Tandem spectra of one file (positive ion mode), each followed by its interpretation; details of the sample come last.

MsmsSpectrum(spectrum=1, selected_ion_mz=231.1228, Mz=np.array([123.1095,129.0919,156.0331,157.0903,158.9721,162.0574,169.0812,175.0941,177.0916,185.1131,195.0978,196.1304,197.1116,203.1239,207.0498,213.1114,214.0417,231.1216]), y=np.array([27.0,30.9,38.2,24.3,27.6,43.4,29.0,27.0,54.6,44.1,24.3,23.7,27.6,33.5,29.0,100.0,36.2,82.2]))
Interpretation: Best ion formula, uncertain: C11H19O5+. Some main peaks are unassigned, so the spectrum may be mixed. RT 2.7 min.

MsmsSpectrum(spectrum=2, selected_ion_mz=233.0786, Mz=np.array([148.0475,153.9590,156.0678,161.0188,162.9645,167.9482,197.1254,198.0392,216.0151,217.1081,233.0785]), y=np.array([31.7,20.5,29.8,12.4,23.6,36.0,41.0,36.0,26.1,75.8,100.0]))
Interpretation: Best ion formula, uncertain: C11H14NaO4+. Another ion of the same compound would help confirm this. Some main peaks are unassigned, so the spectrum may be mixed. RT 1.1 min.

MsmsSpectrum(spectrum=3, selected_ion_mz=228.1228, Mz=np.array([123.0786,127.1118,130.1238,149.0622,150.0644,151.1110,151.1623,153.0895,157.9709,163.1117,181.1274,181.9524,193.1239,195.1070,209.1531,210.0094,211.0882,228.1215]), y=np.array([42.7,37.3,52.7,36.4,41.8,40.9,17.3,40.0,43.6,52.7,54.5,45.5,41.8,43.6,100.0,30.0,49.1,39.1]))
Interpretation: Losses from the precursor: C2H5NO2 to 153.0895. Fragments with one fitting formula: 163.1117 C11H15O+, 127.1118 C8H15O+. No confident formula. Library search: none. RT 2.2 min.

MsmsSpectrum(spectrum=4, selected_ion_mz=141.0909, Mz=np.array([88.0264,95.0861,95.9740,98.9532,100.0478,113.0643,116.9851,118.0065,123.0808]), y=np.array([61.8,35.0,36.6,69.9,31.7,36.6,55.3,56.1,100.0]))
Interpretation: Best ion formula, uncertain: C8H13O2+. RT 1.9 min.

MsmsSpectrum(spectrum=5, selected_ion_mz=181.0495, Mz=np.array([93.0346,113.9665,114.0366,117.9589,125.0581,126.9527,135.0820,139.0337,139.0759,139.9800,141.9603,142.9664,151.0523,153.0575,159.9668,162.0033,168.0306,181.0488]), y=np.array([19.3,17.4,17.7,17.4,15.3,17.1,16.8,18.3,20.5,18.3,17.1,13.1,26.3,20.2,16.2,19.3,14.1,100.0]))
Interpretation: The ion is C9H9O4+. A better scan would help confirm this. Some main peaks are unassigned, so the spectrum may be mixed. RT 2.9 min.

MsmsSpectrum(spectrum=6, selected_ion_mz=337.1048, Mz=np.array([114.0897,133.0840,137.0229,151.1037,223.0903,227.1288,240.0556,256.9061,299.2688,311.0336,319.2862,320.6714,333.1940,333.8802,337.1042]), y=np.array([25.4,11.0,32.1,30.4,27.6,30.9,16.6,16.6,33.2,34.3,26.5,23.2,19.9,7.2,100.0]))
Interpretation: Best ion formula, uncertain: C18H18NaO5+. Another ion of the same compound would help confirm this. RT 1.0 min.

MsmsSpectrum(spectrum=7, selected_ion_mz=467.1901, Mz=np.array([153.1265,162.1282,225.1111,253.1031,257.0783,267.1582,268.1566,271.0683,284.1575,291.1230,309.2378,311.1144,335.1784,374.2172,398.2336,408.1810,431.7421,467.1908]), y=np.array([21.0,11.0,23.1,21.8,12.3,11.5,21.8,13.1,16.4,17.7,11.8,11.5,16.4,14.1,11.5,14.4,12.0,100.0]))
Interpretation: Best ion formula, uncertain: C21H32NaO10+. Another ion of the same compound would help confirm this. RT 2.6 min.

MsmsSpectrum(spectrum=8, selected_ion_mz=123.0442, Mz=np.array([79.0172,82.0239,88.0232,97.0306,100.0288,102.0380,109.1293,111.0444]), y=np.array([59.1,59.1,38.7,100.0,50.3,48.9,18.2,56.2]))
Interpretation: Best ion formula, uncertain: C7H7O2+. This spectrum alone may not be enough to confirm it. Some main peaks are unassigned, so the spectrum may be mixed. RT 1.1 min.

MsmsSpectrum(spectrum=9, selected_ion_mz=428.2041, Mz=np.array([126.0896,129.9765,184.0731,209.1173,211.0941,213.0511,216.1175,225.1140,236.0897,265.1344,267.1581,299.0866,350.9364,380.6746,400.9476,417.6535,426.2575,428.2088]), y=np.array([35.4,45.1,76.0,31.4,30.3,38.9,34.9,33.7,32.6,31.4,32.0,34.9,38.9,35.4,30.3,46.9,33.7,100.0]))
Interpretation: No confident formula. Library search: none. RT 2.7 min.

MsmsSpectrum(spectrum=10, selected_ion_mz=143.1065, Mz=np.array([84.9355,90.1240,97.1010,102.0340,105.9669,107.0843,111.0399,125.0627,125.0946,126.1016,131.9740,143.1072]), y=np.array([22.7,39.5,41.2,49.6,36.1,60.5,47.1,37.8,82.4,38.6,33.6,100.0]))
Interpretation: Best ion formula, uncertain: C8H15O2+. RT 1.1 min.

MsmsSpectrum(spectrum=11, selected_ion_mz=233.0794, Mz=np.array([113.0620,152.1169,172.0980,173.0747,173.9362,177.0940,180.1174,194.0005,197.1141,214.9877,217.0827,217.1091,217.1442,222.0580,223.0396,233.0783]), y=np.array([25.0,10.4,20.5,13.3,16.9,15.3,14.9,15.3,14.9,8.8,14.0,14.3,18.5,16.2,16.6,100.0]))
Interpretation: Best ion formula, uncertain: C11H14NaO4+. Another ion of the same compound would help confirm this. Some main peaks are unassigned, so the spectrum may be mixed. RT 1.7 min.

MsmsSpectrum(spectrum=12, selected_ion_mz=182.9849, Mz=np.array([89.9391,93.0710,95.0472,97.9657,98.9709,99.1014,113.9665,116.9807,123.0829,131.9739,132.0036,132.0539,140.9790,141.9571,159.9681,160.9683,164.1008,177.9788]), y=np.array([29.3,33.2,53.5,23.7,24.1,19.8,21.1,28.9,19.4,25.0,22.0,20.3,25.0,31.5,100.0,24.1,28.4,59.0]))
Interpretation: Reads as inorganic or metal-containing ion. RT 1.5 min.

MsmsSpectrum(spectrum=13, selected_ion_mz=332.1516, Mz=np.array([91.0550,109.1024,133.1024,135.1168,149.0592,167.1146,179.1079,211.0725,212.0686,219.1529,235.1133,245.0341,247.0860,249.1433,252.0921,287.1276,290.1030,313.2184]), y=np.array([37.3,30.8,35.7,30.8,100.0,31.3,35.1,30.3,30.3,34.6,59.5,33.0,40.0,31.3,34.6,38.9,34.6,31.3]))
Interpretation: Fragments with one fitting formula: 135.1168 C10H15+. No confident formula. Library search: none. RT 2.7 min.

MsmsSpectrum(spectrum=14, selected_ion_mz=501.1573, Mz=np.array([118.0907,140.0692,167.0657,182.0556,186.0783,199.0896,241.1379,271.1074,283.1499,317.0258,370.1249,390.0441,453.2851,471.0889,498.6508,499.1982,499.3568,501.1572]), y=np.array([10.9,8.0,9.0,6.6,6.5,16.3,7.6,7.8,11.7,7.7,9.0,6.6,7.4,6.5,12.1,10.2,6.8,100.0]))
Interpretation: The ion is C20H30NaO13+. Another ion of the same compound would help confirm this. RT 2.4 min.

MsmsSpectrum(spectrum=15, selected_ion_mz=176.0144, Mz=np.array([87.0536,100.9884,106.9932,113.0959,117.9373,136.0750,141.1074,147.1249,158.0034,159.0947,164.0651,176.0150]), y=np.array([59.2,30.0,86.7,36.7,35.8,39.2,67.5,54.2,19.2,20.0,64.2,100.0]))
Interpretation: Losses from the precursor: H2O to 158.0034. No confident formula. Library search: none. RT 1.5 min.

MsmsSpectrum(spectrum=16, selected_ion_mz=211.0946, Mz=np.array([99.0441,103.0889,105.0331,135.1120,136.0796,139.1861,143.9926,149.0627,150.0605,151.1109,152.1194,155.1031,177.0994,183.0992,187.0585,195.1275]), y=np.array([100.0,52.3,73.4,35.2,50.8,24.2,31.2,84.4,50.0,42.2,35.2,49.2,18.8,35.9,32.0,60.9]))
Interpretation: Best ion formula, uncertain: C9H16NaO4+. This spectrum alone may not be enough to confirm it. Some main peaks are unassigned, so the spectrum may be mixed. RT 2.6 min.

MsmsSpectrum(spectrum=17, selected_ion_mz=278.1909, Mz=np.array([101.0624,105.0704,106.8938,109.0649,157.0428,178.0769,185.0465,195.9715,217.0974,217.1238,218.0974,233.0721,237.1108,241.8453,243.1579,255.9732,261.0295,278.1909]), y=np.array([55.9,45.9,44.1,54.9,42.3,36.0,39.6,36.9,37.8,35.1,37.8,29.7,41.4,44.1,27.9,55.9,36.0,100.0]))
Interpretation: Fragments with one fitting formula: 105.0704 C8H9+. No confident formula. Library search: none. RT 2.0 min.

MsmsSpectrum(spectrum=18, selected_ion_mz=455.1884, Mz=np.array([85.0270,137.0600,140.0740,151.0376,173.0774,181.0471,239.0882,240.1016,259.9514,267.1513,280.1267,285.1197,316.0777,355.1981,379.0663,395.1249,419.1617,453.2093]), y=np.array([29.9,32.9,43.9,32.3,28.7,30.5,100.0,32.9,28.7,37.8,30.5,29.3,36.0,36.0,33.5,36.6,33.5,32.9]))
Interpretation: Best ion formula, uncertain: C20H32NaO10+. A better scan would help confirm this. RT 2.9 min.

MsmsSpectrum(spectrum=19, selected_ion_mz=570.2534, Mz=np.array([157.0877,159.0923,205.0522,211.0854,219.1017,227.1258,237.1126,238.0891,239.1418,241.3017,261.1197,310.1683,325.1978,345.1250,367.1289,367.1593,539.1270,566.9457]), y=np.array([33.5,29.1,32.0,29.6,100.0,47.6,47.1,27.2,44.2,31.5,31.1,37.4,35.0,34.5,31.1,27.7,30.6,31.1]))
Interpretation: Fragments with one fitting formula: 159.0923 C10H11N2+. Often a marker: 159.0923 (tryptophan immonium); isomers are possible. No confident formula. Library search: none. RT 2.8 min.

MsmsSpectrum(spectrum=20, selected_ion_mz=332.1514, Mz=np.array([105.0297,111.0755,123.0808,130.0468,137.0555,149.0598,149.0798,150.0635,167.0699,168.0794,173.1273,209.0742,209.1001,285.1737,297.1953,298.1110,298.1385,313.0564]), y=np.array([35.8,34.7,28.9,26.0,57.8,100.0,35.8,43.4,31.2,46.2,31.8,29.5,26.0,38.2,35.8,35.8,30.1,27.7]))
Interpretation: Best ion formula, uncertain: C18H22NO5+. A better scan would help confirm this. Some main peaks are unassigned, so the spectrum may be mixed. RT 2.3 min.

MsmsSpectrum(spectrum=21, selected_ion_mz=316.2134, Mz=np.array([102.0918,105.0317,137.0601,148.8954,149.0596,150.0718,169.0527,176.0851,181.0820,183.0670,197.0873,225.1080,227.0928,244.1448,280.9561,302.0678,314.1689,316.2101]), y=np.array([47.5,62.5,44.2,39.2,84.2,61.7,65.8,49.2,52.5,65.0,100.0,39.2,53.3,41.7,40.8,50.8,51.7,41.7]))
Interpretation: Fragments with one fitting formula: 102.0918 C5H12NO+. No confident formula. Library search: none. RT 2.3 min.

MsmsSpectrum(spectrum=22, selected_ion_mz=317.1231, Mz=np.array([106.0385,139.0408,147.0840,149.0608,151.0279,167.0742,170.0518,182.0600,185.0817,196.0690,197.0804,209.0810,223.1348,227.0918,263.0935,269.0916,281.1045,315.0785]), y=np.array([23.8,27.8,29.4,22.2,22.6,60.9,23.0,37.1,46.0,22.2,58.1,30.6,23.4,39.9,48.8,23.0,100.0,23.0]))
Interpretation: Best ion formula, uncertain: C14H21O8+. Some main peaks are unassigned, so the spectrum may be mixed. RT 2.4 min.

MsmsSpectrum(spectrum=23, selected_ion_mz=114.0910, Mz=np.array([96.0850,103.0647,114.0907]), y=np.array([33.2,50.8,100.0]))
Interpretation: Best ion formula, uncertain: C6H12NO+. A better scan would help confirm this. RT 3.0 min.

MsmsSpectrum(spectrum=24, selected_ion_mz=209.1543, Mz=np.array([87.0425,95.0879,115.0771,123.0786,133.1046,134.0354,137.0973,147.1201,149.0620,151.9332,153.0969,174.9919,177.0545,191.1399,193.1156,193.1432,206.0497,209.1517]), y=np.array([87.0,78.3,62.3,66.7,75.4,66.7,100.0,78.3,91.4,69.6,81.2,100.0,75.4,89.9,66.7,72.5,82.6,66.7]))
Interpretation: Best ion formula, uncertain: C13H21O2+. A better scan would help confirm this. Some main peaks are unassigned, so the spectrum may be mixed. RT 3.0 min.

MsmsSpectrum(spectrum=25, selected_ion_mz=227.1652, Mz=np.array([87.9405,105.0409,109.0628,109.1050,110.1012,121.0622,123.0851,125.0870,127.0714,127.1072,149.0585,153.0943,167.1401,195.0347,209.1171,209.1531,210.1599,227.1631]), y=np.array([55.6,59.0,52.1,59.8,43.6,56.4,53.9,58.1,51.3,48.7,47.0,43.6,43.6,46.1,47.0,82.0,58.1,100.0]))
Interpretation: The ion is C13H23O3+. A better scan would help confirm this. Some main peaks are unassigned, so the spectrum may be mixed. RT 2.9 min.

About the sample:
Species: Homo sapiens
Mass spectrometer: maXis
Extract: ethanol-water (1:1)
Method: C18 reverse phase, ESI positive, maXis
Clinical group: healthy
Material: skin swab
Project: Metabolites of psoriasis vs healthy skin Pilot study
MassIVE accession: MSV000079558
